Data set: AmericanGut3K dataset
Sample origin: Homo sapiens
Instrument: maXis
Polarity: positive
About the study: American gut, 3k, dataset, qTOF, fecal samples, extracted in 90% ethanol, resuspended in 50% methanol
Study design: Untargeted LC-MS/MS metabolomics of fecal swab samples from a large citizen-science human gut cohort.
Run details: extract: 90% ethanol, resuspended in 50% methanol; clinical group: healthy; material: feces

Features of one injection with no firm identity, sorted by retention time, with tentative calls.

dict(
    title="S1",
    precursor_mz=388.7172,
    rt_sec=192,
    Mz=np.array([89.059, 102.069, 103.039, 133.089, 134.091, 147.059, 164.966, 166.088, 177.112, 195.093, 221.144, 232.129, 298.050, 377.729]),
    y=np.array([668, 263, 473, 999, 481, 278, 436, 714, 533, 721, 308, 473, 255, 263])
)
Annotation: By mass alone: 103.039 C4H7O3+, 89.059 C4H9O2+. Often a marker: 89.059 (polyethylene glycol unit); isomers are possible. No confident formula. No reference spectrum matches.

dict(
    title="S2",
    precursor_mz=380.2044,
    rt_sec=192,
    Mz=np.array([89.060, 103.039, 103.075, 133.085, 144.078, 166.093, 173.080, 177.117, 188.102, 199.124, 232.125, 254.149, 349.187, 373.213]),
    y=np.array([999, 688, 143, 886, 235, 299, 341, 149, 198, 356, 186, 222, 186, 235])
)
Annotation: Reads as magnesium adduct ion (MgC17H30N3O5+). Estimated probability 0.62.

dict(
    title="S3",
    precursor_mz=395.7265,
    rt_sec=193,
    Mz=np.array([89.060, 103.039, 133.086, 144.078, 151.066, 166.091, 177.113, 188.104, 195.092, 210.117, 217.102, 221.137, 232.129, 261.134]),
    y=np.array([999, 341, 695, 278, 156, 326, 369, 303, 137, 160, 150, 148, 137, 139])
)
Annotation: By mass alone: 103.039 C4H7O3+, 89.060 C4H9O2+. Often a marker: 89.060 (polyethylene glycol unit); isomers are possible. No confident formula. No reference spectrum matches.

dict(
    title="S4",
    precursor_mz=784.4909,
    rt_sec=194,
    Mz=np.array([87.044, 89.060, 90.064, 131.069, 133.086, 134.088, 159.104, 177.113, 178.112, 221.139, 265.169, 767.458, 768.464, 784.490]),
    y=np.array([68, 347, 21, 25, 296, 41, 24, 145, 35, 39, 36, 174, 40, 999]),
    ion=["C4H7O2+", "C4H9O2+ (piece *CCOCCO)", "", "C6H11O3+", "", "", "", "", "", "C10H21O5+ (piece *CCOCCOCCOCCOCCO)", "", "C34H71O18+ loss of NH3", "", "C34H74NO18+ (precursor)"]
)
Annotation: [M+NH4]+ of C34H70O18, probably HO-PEG17-OH, OCCOCCOCCOCCOCCOCCOCCOCCOCCOCCOCCOCCOCCOCCOCCOCCOCCO. Class: Organooxygen compounds. Estimated probability 0.79.
Candidates for C34H70O18 [M+NH4]+, with the chance of each: 79% HO-PEG17-OH, OCCOCCOCCOCCOCCOCCOCCOCCOCCOCCOCCOCCOCCOCCOCCOCCOCCO; 21% other

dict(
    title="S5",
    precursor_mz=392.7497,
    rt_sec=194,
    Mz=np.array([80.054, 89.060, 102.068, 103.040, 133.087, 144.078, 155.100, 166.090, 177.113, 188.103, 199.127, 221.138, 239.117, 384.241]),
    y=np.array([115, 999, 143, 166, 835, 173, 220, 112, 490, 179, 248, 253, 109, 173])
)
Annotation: By mass alone: 103.040 C4H7O3+, 89.060 C4H9O2+. Often a marker: 89.060 (polyethylene glycol unit); isomers are possible. No confident formula. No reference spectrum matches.

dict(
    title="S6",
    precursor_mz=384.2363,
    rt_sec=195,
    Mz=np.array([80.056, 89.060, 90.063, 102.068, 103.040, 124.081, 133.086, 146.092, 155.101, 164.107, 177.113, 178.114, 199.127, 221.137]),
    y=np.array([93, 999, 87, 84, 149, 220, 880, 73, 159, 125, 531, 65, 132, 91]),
    ion=["", "C4H9O2+", "", "", "C4H7O3+", "", "", "", "", "C10H14NO+", "C8H17O4+", "", "", "C10H21O5+ loss of C10H13NO"]
)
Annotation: Ion C20H34NO6+, likely [M+H]+ of C20H33NO6; structure open. This scan alone may not settle the call. Estimated probability 0.71.

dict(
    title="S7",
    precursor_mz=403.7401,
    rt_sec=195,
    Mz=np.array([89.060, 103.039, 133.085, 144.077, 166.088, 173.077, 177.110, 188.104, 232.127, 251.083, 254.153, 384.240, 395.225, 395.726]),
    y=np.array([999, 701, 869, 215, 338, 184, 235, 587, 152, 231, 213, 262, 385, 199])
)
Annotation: By mass alone: 103.039 C4H7O3+, 89.060 C4H9O2+. Often a marker: 89.060 (polyethylene glycol unit); isomers are possible. No confident formula. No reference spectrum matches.

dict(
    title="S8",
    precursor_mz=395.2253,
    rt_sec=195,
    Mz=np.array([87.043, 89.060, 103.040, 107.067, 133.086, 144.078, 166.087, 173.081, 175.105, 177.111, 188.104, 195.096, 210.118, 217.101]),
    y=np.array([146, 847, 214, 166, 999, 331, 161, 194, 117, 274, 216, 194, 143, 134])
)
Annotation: By mass alone: 89.060 C4H9O2+, 87.043 C4H7O2+. Often a marker: 89.060 (polyethylene glycol unit); isomers are possible. No confident formula. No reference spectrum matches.

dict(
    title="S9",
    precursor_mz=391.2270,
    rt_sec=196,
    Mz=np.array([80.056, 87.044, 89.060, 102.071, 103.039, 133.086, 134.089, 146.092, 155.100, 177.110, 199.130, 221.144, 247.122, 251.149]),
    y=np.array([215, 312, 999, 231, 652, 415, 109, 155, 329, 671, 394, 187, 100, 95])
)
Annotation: Reads as magnesium adduct ion (MgC14H36N2O7Na+). Estimated probability 0.58.

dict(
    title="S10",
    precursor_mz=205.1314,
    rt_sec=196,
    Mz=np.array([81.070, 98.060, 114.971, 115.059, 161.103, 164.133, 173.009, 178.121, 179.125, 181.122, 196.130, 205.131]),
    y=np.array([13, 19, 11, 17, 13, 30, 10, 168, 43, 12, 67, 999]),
    ion=["C6H9+ loss of C4H9N2NaO", "C5H8NO+ loss of C5H10NNa", "", "", "", "", "", "C9H17NNaO+ loss of HCN", "", "", "", "C10H18N2NaO+ (precursor)"]
)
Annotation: Ion formula probably C10H18N2NaO+. Estimated probability 0.84.

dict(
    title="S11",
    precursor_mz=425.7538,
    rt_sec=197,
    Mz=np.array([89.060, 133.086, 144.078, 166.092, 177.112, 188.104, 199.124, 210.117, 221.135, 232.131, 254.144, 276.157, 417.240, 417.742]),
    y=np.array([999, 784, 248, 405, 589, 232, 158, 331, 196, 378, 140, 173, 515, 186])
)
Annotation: By mass alone: 89.060 C4H9O2+. Often a marker: 89.060 (polyethylene glycol unit); isomers are possible. No confident formula. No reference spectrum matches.

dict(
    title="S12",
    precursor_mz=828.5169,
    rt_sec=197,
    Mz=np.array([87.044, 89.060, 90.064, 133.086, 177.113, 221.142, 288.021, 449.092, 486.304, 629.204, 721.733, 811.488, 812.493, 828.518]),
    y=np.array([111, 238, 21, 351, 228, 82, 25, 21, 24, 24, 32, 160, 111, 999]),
    ion=["C4H7O2+", "C4H9O2+", "", "", "", "C13H19NO2+•", "C6H10NO12+", "", "", "", "", "C36H75O19+ loss of NH3", "", "C36H78NO19+ (precursor)"]
)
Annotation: Ion formula probably C36H78NO19+. Class: Organooxygen compounds. Estimated probability 0.84.

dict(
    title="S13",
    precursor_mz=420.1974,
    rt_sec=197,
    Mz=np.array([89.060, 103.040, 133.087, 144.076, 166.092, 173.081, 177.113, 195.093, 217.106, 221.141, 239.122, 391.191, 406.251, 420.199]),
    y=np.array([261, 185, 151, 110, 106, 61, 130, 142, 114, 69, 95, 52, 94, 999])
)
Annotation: By mass alone: 89.060 C4H9O2+. Often a marker: 89.060 (polyethylene glycol unit); isomers are possible. No confident formula. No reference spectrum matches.

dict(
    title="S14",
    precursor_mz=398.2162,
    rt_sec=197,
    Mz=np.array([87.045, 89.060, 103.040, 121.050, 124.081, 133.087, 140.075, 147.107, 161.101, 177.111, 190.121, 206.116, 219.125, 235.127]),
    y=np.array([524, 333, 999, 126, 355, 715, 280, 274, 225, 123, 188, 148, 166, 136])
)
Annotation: By mass alone: 89.060 C4H9O2+, 87.045 C4H7O2+. Often a marker: 89.060 (polyethylene glycol unit); isomers are possible. No confident formula. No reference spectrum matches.

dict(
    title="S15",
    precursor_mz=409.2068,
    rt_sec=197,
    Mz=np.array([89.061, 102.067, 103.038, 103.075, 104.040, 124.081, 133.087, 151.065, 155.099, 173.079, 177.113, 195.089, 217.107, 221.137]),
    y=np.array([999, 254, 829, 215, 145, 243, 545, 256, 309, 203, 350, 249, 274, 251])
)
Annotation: Ion formula probably C18H33O10+. This scan alone may not settle the call. Much of the strong signal is not assigned to this ion.
